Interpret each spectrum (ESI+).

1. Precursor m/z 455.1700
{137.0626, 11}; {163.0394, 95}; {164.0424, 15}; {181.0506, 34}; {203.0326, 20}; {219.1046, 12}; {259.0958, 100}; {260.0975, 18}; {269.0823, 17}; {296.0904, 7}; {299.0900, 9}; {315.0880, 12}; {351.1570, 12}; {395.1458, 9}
No formula scored well. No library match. Elutes at 4.3 min.

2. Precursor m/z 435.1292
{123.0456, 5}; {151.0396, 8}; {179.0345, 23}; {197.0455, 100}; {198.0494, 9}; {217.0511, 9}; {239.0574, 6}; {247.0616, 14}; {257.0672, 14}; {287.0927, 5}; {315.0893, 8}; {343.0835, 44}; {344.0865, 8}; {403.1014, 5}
Best ion formula, uncertain: C21H23O10+. Estimated probability 0.59. Elutes at 3.9 min.
Peaks: 403.1014 C20H19O9+ loss of CH4O; 343.0835 C18H15O7+ loss of C3H8O3; 315.0893 C17H15O6+; 287.0927 C16H15O5+; 257.0672 C11H13O7+; 247.0616 C13H11O5+; 239.0574 C11H11O6+; 217.0511 C12H9O4+; 197.0455 C9H9O5+; 179.0345 C9H7O4+; 151.0396 C8H7O3+

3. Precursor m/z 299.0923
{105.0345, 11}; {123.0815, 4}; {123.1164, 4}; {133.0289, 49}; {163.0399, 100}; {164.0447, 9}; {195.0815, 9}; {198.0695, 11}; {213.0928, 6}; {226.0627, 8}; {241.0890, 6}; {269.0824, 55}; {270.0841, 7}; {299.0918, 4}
Likely formula C17H14O5 ([M+H]+, ion C17H15O5+). Estimated probability 0.82. Elutes at 4.4 min.
Peaks: 299.0918 precursor; 269.0824 C16H13O4+ loss of CH2O; 241.0890 C15H13O3+ loss of C2H2O2; 213.0928 C14H13O2+ loss of C3H2O3; 195.0815 C14H11O+; 163.0399 C9H7O3+; 133.0289 C8H5O2+; 105.0345 C7H5O+

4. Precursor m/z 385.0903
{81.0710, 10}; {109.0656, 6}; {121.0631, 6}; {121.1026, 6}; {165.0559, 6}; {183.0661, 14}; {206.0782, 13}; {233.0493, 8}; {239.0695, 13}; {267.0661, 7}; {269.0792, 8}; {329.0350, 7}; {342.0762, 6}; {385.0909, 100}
Likely formula C18H18O8 ([M+Na]+, ion C18H18NaO8+). This ion alone may not settle the call. Estimated probability 0.82. Elutes at 3.7 min.
Peaks: 385.0909 precursor; 269.0792 C14H14NaO4+; 165.0559 C9H9O3+; 121.1026 C9H13+; 121.0631 C6H10NaO+; 109.0656 C7H9O+; 81.0710 C6H9+

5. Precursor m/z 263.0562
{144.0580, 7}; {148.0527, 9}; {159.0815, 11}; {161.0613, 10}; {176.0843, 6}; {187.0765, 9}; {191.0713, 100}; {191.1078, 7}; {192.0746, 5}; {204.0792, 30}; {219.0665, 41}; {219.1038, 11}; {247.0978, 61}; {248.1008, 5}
Best ion formula, uncertain: C13H11O6+. Estimated probability 0.58. Elutes at 3.5 min.
Peaks: 219.0665 C12H11O4+ loss of CO2; 191.0713 C11H11O3+ loss of C2O3; 161.0613 C10H9O2+

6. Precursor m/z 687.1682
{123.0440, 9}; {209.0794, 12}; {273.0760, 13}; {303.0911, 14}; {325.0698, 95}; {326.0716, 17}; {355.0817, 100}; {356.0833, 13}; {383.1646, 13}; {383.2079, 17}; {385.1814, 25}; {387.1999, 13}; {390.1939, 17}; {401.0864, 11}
Ranked ion formulas (unconfirmed): C31H31N2O16+ (score 0.09, explains 100%). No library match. Elutes at 3.5 min.

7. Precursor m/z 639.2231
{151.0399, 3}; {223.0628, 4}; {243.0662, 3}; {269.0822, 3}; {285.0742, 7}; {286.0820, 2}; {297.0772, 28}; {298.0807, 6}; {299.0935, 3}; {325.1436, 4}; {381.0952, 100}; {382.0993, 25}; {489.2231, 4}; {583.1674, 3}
Ranked ion formulas (unconfirmed): C37H35O10+ (score 0.16, explains 96%). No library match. Elutes at 4.0 min.

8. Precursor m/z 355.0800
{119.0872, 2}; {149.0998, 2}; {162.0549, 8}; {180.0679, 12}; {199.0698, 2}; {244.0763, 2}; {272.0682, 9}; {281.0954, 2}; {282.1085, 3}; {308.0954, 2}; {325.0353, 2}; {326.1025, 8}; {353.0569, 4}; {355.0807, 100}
Best ion formula, uncertain: C17H16NaO7+. This ion alone may not settle the call. Elutes at 3.5 min.

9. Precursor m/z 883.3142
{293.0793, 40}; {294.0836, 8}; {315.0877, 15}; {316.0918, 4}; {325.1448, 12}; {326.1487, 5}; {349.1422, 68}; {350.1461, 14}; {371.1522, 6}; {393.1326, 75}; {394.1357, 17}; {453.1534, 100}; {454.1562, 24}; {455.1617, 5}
Likely formula C23H26O8 ([2M+Na]+, ion C46H52NaO16+). This ion alone may not settle the call. Estimated probability 0.88. Elutes at 4.7 min.
Peaks: 293.0793 C16H14NaO4+

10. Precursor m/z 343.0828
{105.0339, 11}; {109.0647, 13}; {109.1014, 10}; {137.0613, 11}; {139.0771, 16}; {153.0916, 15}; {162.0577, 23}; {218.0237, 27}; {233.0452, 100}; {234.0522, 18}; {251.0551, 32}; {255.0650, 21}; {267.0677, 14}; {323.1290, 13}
No formula scored well. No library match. Elutes at 4.5 min.

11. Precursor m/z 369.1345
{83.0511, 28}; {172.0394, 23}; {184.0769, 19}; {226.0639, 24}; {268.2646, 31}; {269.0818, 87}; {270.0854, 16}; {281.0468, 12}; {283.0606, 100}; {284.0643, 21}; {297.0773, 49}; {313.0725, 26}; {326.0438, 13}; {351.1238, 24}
Likely formula C21H20O6 ([M+H]+, ion C21H21O6+). Estimated probability 0.83. Elutes at 4.5 min.
Peaks: 351.1238 C21H19O5+ loss of H2O; 313.0725 C17H13O6+ loss of C4H8; 297.0773 C17H13O5+ loss of C4H8O; 283.0606 C16H11O5+ loss of C5H10O; 281.0468 C16H9O5+ loss of C5H12O; 269.0818 C16H13O4+; 83.0511 C5H7O+

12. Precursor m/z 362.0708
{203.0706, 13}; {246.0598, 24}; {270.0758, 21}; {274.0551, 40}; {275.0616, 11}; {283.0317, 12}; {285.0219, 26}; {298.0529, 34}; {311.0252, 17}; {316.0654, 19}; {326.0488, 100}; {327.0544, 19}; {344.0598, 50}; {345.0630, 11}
Neutral losses: H2O to 344.0598, 2 H2O to 326.0488, CH2O2 to 316.0654, CH2O2 + H2O to 298.0529. No formula scored well. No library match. Elutes at 3.6 min.

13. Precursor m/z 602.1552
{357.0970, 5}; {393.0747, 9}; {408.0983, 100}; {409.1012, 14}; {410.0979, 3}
Ranked ion formulas (unconfirmed): C28H28NO14+ (score 0.18, explains 96%). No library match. Elutes at 4.2 min.

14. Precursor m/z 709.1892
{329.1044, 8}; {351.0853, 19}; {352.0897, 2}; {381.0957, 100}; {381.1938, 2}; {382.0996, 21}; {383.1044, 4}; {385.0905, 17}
Ranked ion formulas (unconfirmed): C28H37O21+ (score 0.12, explains 100%). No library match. Elutes at 4.0 min.

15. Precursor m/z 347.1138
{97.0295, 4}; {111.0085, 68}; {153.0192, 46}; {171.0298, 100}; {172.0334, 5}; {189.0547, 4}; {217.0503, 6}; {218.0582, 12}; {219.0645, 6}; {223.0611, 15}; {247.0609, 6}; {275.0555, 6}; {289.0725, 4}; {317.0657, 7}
Ranked ion formulas (unconfirmed): C18H19O7+ (score 0.78, explains 94%); C19H15N4O3+ (score 0.12, explains 94%). If right, neutral C18H18O7, [M+H]+. If C18H19O7+: peaks explained: 317.0657 C16H13O7+, 289.0725 C15H13O6+, 275.0555 C14H11O6+, 247.0609 C13H11O5+, 223.0611 C11H11O5+, 219.0645 C12H11O4+, 217.0503 C12H9O4+, 189.0547 C11H9O3+, 171.0298 C7H7O5+, 153.0192 C7H5O4+, 111.0085 C5H3O3+. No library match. Elutes at 3.9 min.

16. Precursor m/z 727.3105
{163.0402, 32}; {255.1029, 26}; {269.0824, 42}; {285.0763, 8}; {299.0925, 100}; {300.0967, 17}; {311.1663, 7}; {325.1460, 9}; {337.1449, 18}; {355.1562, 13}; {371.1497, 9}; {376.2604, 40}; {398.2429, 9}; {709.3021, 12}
Neutral losses: H2O to 709.3021. Ranked ion formulas (unconfirmed): C37H47N2O13+ (score 0.15, explains 100%). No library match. Elutes at 4.4 min.

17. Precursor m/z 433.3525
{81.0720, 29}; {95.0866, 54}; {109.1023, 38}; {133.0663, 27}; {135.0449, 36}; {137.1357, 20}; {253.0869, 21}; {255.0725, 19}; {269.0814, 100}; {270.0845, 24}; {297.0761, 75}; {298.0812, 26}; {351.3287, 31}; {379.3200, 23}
Likely formula C24H48O6 ([M+H]+, ion C24H49O6+). A better scan would help confirm this. Estimated probability 0.71. Elutes at 4.5 min.
Peaks: 379.3200 C24H43O3+ loss of 3 H2O; 351.3287 C23H43O2+ loss of CH6O4; 135.0449 C8H7O2+; 133.0663 C9H9O+; 109.1023 C8H13+; 95.0866 C7H11+; 81.0720 C6H9+

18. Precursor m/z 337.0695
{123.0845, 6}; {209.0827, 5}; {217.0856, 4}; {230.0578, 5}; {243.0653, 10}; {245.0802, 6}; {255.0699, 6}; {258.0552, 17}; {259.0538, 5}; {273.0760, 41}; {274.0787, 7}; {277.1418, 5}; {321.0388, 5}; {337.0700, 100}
Best ion formula, uncertain: C17H14NaO6+. Elutes at 3.6 min.

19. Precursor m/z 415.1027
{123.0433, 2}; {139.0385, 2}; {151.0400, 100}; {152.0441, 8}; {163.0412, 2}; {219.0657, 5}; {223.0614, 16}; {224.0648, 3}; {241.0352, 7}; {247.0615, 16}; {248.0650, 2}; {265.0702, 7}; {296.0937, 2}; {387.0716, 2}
Best ion formula, uncertain: C21H19O9+. Estimated probability 0.61. Elutes at 3.6 min.
Peaks: 265.0702 C13H13O6+; 247.0615 C13H11O5+; 241.0352 C10H9O7+; 223.0614 C11H11O5+; 219.0657 C12H11O4+; 151.0400 C8H7O3+

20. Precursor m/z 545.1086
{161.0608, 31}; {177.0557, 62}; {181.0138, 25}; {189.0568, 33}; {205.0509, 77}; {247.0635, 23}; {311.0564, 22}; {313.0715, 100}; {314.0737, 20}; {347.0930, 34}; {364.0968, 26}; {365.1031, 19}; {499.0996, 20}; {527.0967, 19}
Neutral losses: H2O to 527.0967. Ranked ion formulas (unconfirmed): C29H21O11+ (score 0.69, explains 96%); C24H21N2O13+ (score 0.12, explains 100%). If right, neutral C29H20O11, [M+H]+. If C29H21O11+: fragments: 527.0967 C29H19O10+, 347.0930 C21H15O5+, 313.0715 C17H13O6+, 311.0564 C17H11O6+, 247.0635 C13H11O5+, 205.0509 C11H9O4+, 189.0568 C11H9O3+, 181.0138 C8H5O5+, 177.0557 C10H9O3+, 161.0608 C10H9O2+. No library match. Elutes at 3.5 min.

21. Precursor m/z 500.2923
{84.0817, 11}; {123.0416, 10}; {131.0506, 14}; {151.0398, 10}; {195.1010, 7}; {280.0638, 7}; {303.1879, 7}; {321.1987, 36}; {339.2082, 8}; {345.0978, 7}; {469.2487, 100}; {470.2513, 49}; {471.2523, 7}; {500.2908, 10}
Neutral losses: CH5N to 469.2487. Fragments with one fitting formula: 84.0817 C5H10N+. No formula scored well. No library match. Elutes at 3.8 min.

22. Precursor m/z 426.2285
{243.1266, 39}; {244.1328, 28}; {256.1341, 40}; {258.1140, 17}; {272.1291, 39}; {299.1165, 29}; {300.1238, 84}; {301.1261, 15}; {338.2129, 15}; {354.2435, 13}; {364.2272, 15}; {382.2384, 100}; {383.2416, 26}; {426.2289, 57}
[M+H]+ of C25H31NO5; best candidate, uncertain: 7-(2-hydroxyethyl)-monascorubramine, CC=CC1=CC2=CC3=C(C(=O)CCCCCCC)C(=O)OC3(C)C(=O)C2=CN1CCO. Estimated probability 0.58. Elutes at 4.6 min.
Ranked candidates for C25H31NO5 [M+H]+: 7-(2-hydroxyethyl)-monascorubramine, CC=CC1=CC2=CC3=C(C(=O)CCCCCCC)C(=O)OC3(C)C(=O)C2=CN1CCO (58%); not listed (42%)
Peaks: 426.2289 precursor; 382.2384 C24H32NO3+ loss of CO2; 354.2435 C23H32NO2+ loss of C2O3; 338.2129 C22H28NO2+ loss of C3H4O3; 300.1238 C17H18NO4+; 272.1291 C16H18NO3+; 258.1140 C15H16NO3+; 256.1341 C16H18NO2+; 243.1266 C12H19O5+

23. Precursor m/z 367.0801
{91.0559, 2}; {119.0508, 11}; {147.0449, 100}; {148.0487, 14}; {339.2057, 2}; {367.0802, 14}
Best ion formula, uncertain: C18H16NaO7+. This ion alone may not settle the call. Estimated probability 0.84. Elutes at 3.8 min.
Peaks: 367.0802 precursor; 147.0449 C9H7O2+; 119.0508 C8H7O+

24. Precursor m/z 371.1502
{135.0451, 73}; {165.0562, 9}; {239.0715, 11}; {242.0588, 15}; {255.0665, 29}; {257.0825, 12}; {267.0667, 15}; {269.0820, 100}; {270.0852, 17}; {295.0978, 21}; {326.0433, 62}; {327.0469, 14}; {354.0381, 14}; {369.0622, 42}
Likely formula C21H22O6 ([M+H]+, ion C21H23O6+). Estimated probability 0.88. Elutes at 4.0 min.
Peaks: 295.0978 C18H15O4+ loss of C3H8O2; 269.0820 C16H13O4+; 267.0667 C16H11O4+; 257.0825 C15H13O4+; 255.0665 C15H11O4+; 239.0715 C15H11O3+; 165.0562 C9H9O3+; 135.0451 C8H7O2+

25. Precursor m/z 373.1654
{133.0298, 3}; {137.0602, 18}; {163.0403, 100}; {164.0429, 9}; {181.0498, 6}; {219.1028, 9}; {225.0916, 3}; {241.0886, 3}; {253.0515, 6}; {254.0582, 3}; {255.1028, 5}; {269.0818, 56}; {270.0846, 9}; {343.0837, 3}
Likely formula C21H24O6 ([M+H]+, ion C21H25O6+). Estimated probability 0.71. Elutes at 3.7 min.
Peaks: 269.0818 C16H13O4+; 255.1028 C16H15O3+; 219.1028 C13H15O3+; 181.0498 C9H9O4+; 163.0403 C9H7O3+; 137.0602 C8H9O2+

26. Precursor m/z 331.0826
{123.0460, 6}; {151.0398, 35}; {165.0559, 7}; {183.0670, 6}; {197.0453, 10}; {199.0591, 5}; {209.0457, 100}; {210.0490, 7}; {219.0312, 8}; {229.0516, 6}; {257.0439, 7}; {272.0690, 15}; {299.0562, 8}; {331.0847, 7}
Tentatively Hydroxysulochrin, COC(=O)c1cc(O)cc(OC)c1C(=O)c1c(O)cc(CO)cc1O or a related isomer (C17H16O8, [M+H-H2O]+). Estimated probability 0.60. Elutes at 3.8 min.
Ranked candidates for C17H16O8 [M+H-H2O]+: Hydroxysulochrin, COC(=O)c1cc(O)cc(OC)c1C(=O)c1c(O)cc(CO)cc1O (28%); not listed (72%)
Peaks: 331.0847 precursor; 299.0562 C16H11O6+ loss of CH4O; 257.0439 C14H9O5+ loss of C3H6O2; 229.0516 C13H9O4+; 219.0312 C11H7O5+; 209.0457 C10H9O5+; 197.0453 C9H9O5+; 183.0670 C9H11O4+; 165.0559 C9H9O3+; 151.0398 C8H7O3+

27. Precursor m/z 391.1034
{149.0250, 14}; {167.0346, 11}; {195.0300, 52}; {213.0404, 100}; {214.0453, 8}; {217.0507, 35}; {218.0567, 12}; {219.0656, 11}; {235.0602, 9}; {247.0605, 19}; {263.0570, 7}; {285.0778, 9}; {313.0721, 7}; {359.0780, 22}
Likely formula C19H18O9 ([M+H]+, ion C19H19O9+). Estimated probability 0.83. Elutes at 3.4 min.
Peaks: 359.0780 C18H15O8+ loss of CH4O; 313.0721 C17H13O6+ loss of C2H6O3; 285.0778 C16H13O5+; 263.0570 C13H11O6+; 247.0605 C13H11O5+; 235.0602 C12H11O5+; 219.0656 C12H11O4+; 217.0507 C12H9O4+; 213.0404 C9H9O6+; 195.0300 C9H7O5+; 167.0346 C8H7O4+; 149.0250 C8H5O3+

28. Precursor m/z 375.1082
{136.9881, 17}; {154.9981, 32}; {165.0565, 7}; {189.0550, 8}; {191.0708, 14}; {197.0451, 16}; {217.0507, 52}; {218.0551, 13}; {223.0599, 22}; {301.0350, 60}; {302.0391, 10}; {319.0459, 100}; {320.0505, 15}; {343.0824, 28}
Composition C19H19O8+; not identified further. Likely class: Organooxygen compounds. Estimated probability 0.99. Elutes at 3.9 min.
Peaks: 343.0824 C18H15O7+ loss of CH4O; 319.0459 C15H11O8+ loss of C4H8; 301.0350 C15H9O7+ loss of C4H10O; 223.0599 C11H11O5+; 217.0507 C12H9O4+; 197.0451 C9H9O5+; 191.0708 C11H11O3+; 189.0550 C11H9O3+; 165.0565 C9H9O3+

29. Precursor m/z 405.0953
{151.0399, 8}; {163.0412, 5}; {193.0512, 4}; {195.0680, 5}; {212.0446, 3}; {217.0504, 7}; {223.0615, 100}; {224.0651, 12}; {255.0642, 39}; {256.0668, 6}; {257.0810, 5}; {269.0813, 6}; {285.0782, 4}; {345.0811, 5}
Best ion formula, uncertain: C21H18NaO7+. This ion alone may not settle the call. Estimated probability 0.65. Elutes at 4.4 min.
Peaks: 345.0811 C21H13O5+ loss of H5NaO2; 195.0680 C10H11O4+; 163.0412 C9H7O3+; 151.0399 C8H7O3+

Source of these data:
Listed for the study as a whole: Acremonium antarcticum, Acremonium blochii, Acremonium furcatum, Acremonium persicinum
MS platform: impact HD
Preparation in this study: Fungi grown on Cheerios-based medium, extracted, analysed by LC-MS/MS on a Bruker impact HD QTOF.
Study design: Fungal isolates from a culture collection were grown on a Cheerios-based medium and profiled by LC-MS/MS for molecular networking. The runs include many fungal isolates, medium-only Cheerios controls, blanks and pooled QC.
Method: LC-MS/MS, Bruker impact HD
Medium: Cheerios-based medium
Dataset: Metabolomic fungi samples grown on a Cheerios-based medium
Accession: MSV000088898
